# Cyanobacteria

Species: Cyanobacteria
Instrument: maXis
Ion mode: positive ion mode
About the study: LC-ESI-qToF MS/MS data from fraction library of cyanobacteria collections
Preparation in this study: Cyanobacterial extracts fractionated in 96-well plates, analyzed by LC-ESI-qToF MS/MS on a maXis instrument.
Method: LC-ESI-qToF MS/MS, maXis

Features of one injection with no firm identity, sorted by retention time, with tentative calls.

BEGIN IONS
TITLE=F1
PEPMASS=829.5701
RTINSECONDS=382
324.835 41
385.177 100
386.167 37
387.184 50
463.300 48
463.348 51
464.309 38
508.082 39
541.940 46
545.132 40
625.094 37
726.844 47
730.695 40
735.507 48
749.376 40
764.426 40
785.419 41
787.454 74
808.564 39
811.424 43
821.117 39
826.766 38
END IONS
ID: A weak lead: PS 38:4, C44H78NO10P, [M+NH4]+.

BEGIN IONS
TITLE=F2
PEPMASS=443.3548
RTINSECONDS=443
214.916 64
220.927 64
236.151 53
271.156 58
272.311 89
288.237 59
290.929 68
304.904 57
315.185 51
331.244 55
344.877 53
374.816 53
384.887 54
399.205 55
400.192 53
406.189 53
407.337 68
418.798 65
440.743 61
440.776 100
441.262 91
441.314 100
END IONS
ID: Ion formula probably C29H47O3+. This scan alone may not settle the call. Much of the strong signal is not assigned to this ion.

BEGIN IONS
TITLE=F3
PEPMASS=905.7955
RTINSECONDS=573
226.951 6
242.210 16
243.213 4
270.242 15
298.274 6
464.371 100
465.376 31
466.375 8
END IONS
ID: Ion formula probably C60H105O5+. Much of the strong signal is not assigned to this ion.

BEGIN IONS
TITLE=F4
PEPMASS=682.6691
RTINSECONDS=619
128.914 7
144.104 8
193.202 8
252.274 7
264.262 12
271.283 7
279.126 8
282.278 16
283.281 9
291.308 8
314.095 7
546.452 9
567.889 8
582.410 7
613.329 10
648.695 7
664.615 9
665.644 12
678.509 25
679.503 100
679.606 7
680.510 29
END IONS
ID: Losses from the precursor: NH3 to 665.644. Ion formula probably C43H88NO4+. Much of the strong signal is not assigned to this ion.
